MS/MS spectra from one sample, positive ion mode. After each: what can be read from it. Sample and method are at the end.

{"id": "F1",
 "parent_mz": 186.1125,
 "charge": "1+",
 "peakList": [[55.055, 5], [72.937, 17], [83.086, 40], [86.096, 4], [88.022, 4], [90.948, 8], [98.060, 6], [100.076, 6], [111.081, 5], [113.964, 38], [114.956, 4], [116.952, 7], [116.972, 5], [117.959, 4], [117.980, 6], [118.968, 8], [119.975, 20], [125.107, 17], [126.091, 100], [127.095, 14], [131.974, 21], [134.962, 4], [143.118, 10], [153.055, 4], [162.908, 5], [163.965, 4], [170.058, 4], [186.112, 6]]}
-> Likely formula C9H15NO3 ([M+H]+, ion C9H16NO3+). (p = 0.88). Retention time: 531 s.
Peaks:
  186.112 C9H16NO3+ precursor
  126.091 C7H12NO+ (loss of C2H4O2)
  111.081 C7H11O+ (loss of C2H5NO2)
  100.076 C5H10NO+ (loss of C4H6O2)
  98.060 C5H8NO+ (loss of C4H8O2)
  86.096 C5H12N+
  83.086 C6H11+
  55.055 C4H7+

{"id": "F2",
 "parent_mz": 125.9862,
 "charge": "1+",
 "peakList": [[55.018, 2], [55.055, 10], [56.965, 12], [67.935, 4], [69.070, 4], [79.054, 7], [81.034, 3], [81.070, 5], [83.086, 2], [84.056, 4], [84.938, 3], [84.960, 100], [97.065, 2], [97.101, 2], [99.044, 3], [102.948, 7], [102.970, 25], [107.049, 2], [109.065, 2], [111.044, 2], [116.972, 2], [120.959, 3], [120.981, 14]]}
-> Likely calcium adduct ion: CaC3H4NO2+. (p = 0.65). Retention time: 532 s.

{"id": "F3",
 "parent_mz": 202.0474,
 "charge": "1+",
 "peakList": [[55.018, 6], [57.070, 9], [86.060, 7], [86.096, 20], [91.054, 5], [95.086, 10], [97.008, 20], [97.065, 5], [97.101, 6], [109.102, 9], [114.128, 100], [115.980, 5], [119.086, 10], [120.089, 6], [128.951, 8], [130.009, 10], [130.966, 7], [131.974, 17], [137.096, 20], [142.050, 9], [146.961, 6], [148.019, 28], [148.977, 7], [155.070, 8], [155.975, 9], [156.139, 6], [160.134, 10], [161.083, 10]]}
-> The ion is C9H9NNaO3+. Another ion of the same compound would help confirm this. Some main peaks are unassigned, so the spectrum may be mixed. Retention time: 535 s.

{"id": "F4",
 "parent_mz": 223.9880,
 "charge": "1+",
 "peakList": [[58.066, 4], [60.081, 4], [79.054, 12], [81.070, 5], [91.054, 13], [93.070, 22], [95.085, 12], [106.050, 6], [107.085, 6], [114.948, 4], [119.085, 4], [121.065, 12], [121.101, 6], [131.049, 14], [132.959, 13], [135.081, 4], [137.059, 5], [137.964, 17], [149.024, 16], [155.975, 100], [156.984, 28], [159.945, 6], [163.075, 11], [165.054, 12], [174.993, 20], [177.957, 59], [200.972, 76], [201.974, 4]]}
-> Reads as inorganic or metal-containing ion. (p = 0.80). Retention time: 535 s.

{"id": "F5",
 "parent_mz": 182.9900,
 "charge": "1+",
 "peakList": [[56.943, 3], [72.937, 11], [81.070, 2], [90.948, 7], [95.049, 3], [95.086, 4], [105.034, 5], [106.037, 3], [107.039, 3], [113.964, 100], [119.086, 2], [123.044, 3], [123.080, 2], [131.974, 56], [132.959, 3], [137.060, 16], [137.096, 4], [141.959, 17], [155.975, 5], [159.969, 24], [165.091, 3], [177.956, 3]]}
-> Reads as inorganic or metal-containing ion. (p = 0.80). Retention time: 536 s.

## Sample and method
Sample origin: Homo sapiens
Acquired on: Q Exactive
Extract: methanol
Material: urine
Clinical group: healthy
Method: C18 positive ESI, Q Exactive
Data set: Amerindians UrbanizationGradient
